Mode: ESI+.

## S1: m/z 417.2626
401.216:438 383.206:190 245.138:486[C12H21O5+] 231.122:457[C11H19O5+] 229.143:201[C12H21O4+] 227.128:652[C12H19O4+] 213.112:577[C11H17O4+] 211.132:111[C12H19O3+] 201.112:161[C10H17O4+] 189.112:459[C9H17O4+] 181.049:168[C9H9O4+] 175.096:427[C8H15O4+] 172.116:93 171.113:999 167.070:308[C9H11O3+] 157.086:179[C8H13O3+] 147.065:236[C6H11O4+] 133.086:123 129.055:236[C6H9O3+] 128.107:84 125.096:409[C8H13O+] 111.081:230[C7H11O+] 111.044:195[C6H7O2+] 107.086:98[C8H11+] 101.060:138[C5H9O2+] 97.102:285[C7H13+] 89.060:258 83.086:670[C6H11+]
Annotation: Tentative composition C23H38NaO5+. This ion alone may not settle the call. Confidence 0.72. Eluted at 227 s.

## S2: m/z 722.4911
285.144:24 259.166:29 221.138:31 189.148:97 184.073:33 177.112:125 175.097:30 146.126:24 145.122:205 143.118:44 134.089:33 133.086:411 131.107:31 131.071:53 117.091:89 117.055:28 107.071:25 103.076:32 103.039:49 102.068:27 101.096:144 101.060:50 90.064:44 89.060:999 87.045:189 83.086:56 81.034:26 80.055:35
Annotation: Low-mass fragments fit 131.071 C6H11O3+, 117.091 C6H13O2+, 101.096 C6H13O+, 101.060 C5H9O2+, 89.060 C4H9O2+, 87.045 C4H7O2+, 83.086 C6H11+. Eluted at 227 s.

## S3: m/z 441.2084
441.209:999[C20H34NaO9+ precursor] 267.120:53[C12H20NaO5+] 253.105:34[C11H18NaO5+] 211.094:47[C9H16NaO4+] 197.078:51[C8H14NaO4+] 189.114:25 177.112:30 175.133:24[C9H19O3+] 143.120:32 133.086:90 131.070:29[C6H11O3+] 125.096:38[C8H13O+] 117.091:77[C6H13O2+] 115.076:110[C6H11O2+] 107.086:25[C8H11+] 103.076:25[C5H11O2+] 103.039:29[C4H7O3+] 102.068:20 101.060:33[C5H9O2+] 97.102:22[C7H13+] 97.065:31[C6H9O+] 95.086:28[C7H11+] 93.070:21[C7H9+] 89.060:190[C4H9O2+] 87.045:51[C4H7O2+] 83.086:33[C6H11+] 81.070:32[C6H9+] 79.055:20[C6H7+]
Annotation: Tentative composition C20H34NaO9+. Confidence 0.59. Eluted at 227 s.

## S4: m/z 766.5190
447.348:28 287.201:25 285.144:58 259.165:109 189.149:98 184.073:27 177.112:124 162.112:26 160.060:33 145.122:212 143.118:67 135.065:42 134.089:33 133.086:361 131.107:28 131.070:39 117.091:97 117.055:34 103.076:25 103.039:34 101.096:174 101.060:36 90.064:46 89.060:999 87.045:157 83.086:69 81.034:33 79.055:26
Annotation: Low-mass fragments fit 117.091 C6H13O2+, 101.096 C6H13O+, 89.060 C4H9O2+, 87.045 C4H7O2+, 83.086 C6H11+. Eluted at 227 s.

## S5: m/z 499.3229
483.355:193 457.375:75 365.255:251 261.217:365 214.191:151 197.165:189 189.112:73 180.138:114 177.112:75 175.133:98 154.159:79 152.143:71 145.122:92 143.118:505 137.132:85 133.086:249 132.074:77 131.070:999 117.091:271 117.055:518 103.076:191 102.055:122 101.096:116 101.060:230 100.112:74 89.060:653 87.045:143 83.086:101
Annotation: Low-mass fragments fit 154.159 C10H20N+, 152.143 C10H18N+, 137.132 C10H17+, 131.070 C6H11O3+, 117.091 C6H13O2+, 117.055 C5H9O3+, 103.076 C5H11O2+, 102.055 C4H8NO2+, 101.096 C6H13O+, 101.060 C5H9O2+, 100.112 C6H14N+, 89.060 C4H9O2+, 87.045 C4H7O2+, 83.086 C6H11+. Eluted at 228 s.

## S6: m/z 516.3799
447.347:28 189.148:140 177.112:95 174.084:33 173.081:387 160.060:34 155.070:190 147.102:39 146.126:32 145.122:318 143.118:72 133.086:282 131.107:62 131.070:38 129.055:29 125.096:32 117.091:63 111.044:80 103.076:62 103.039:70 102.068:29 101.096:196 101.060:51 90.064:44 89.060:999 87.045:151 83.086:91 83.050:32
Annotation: Low-mass fragments fit 117.091 C6H13O2+, 111.044 C6H7O2+, 103.076 C5H11O2+, 103.039 C4H7O3+, 101.096 C6H13O+, 101.060 C5H9O2+, 89.060 C4H9O2+, 87.045 C4H7O2+, 83.086 C6H11+. Eluted at 229 s.

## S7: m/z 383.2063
383.206:861[C20H31O7+ precursor] 285.130:482 282.243:999 245.138:263[C12H21O5+] 227.128:804[C12H19O4+] 213.112:751[C11H17O4+] 189.112:647[C9H17O4+] 175.097:594[C8H15O4+] 157.088:327 143.118:328 139.075:248[C8H11O2+] 137.133:226[C10H17+] 135.081:252[C9H11O+] 133.086:280 125.096:696[C8H13O+] 123.081:210[C8H11O+] 111.081:430[C7H11O+] 109.102:280[C8H13+] 107.086:276[C8H11+] 99.044:224[C5H7O2+] 97.102:557[C7H13+] 95.086:413[C7H11+] 93.070:307[C7H9+] 89.060:706[C4H9O2+] 87.045:199[C4H7O2+] 83.086:802[C6H11+] 81.070:407[C6H9+] 79.055:232[C6H7+]
Annotation: Tentative composition C20H31O7+. This ion alone may not settle the call. Confidence 0.72. Eluted at 230 s.

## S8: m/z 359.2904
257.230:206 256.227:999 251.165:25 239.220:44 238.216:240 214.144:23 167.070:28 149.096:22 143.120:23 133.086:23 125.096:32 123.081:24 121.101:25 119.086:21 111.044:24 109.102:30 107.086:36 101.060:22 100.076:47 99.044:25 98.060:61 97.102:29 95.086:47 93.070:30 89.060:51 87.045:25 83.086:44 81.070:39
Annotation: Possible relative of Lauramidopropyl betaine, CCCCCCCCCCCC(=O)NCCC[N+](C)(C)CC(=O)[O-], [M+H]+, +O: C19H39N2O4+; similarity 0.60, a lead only. Ranked ion formulas (unconfirmed): C19H39N2O4+ (score 0.45, explains 84%). Low-mass fragments fit 98.060 C5H8NO+, 89.060 C4H9O2+. Eluted at 230 s.

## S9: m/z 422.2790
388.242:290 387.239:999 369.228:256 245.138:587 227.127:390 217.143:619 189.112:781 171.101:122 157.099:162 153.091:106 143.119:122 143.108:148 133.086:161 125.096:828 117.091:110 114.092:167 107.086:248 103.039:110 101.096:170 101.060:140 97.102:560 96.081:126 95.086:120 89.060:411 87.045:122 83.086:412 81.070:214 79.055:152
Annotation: Low-mass fragments fit 125.096 C8H13O+, 117.091 C6H13O2+, 114.092 C6H12NO+, 107.086 C8H11+, 103.039 C4H7O3+, 101.096 C6H13O+, 101.060 C5H9O2+, 97.102 C7H13+, 96.081 C6H10N+, 95.086 C7H11+, 89.060 C4H9O2+, 87.045 C4H7O2+, 83.086 C6H11+, 81.070 C6H9+, 79.055 C6H7+. Eluted at 231 s.

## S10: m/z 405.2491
388.241:225 387.238:773[C20H35O7+ (loss of H2O)] 369.227:222[C20H33O6+ (loss of 2 H2O)] 246.142:74 245.138:467[C12H21O5+] 228.131:74 227.128:447[C12H19O4+] 217.143:450[C11H21O4+] 190.115:96 189.112:853[C9H17O4+] 171.101:192[C9H15O3+] 158.081:157 153.091:107[C9H13O2+] 147.065:81[C6H11O4+] 143.107:143[C8H15O2+] 129.055:85[C6H9O3+] 126.100:102 125.096:999[C8H13O+] 114.092:73 111.044:89[C6H7O2+] 107.086:257[C8H11+] 101.060:120[C5H9O2+] 97.102:749[C7H13+] 96.081:94 89.060:116[C4H9O2+] 83.086:333[C6H11+] 81.070:123[C6H9+] 79.055:149[C6H7+]
Annotation: Tentative composition C20H37O8+. Eluted at 231 s.

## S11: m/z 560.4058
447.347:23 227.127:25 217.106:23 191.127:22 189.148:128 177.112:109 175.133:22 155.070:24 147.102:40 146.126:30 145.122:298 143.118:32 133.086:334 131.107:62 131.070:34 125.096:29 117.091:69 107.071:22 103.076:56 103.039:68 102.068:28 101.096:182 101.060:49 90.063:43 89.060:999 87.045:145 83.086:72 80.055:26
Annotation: Ranked ion formulas (unconfirmed): C30H59NO6P+ (score 0.45, explains 91%). Low-mass fragments fit 117.091 C6H13O2+, 103.076 C5H11O2+, 103.039 C4H7O3+, 101.096 C6H13O+, 89.060 C4H9O2+, 87.045 C4H7O2+, 83.086 C6H11+. Eluted at 231 s.

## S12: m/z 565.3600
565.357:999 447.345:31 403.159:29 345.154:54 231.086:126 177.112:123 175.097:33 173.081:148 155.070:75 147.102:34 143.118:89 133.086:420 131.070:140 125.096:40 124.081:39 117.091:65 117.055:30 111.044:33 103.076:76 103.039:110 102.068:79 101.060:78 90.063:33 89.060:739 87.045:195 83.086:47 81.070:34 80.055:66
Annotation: Ranked ion formulas (unconfirmed): C27H54N2O8P+ (score 0.27, explains 93%). Low-mass fragments fit 131.070 C6H11O3+, 125.096 C8H13O+, 117.091 C6H13O2+, 103.076 C5H11O2+, 103.039 C4H7O3+, 101.060 C5H9O2+, 89.060 C4H9O2+, 87.045 C4H7O2+, 83.086 C6H11+. Eluted at 232 s.

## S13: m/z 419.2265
402.220:243 401.216:796[C20H33O8+ (loss of H2O)] 383.206:237[C20H31O7+ (loss of 2 H2O)] 245.138:414[C12H21O5+] 241.143:122[C13H21O4+] 231.122:350[C11H19O5+] 228.131:147 227.127:999[C12H19O4+] 214.116:121 213.112:831[C11H17O4+] 201.112:253[C10H17O4+] 189.112:553[C9H17O4+] 175.096:499[C8H15O4+] 173.081:185[C8H13O4+] 157.086:179[C8H13O3+] 133.086:222 129.055:184[C6H9O3+] 125.096:533[C8H13O+] 115.076:121[C6H11O2+] 111.081:294[C7H11O+] 111.044:228[C6H7O2+] 107.086:147[C8H11+] 101.060:263[C5H9O2+] 97.102:367[C7H13+] 95.086:197[C7H11+] 89.060:567[C4H9O2+] 87.045:136[C4H7O2+] 83.086:660[C6H11+]
Annotation: Tentative composition C20H35O9+. Eluted at 232 s.

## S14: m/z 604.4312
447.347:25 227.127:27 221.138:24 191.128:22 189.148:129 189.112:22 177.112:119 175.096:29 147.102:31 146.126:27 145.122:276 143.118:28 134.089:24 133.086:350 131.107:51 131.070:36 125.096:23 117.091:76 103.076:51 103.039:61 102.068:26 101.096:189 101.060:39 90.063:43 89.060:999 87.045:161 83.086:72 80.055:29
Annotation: Ranked ion formulas (unconfirmed): C32H63NO7P+ (score 0.21, explains 91%). Low-mass fragments fit 117.091 C6H13O2+, 103.076 C5H11O2+, 103.039 C4H7O3+, 101.096 C6H13O+, 89.060 C4H9O2+, 87.045 C4H7O2+, 83.086 C6H11+. Eluted at 232 s.

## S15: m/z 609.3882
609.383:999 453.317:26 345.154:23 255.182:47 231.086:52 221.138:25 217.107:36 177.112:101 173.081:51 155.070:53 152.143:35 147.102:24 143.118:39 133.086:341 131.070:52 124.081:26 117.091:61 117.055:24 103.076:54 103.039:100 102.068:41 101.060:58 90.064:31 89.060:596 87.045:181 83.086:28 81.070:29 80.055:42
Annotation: Tentatively HO-PEG13-OH, OCCOCCOCCOCCOCCOCCOCCOCCOCCOCCOCCOCCOCCO (C26H54O14, [M+NH4]+). What was isolated is the M+1 isotope of that ion. Confidence 0.52. Eluted at 232 s.

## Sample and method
Listed for the study as a whole: Homo sapiens, environmental samples
Acquired on: Orbitrap (Q-Exactive)
Study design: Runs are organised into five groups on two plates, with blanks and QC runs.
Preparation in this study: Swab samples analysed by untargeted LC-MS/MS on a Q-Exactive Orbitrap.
Material: swab
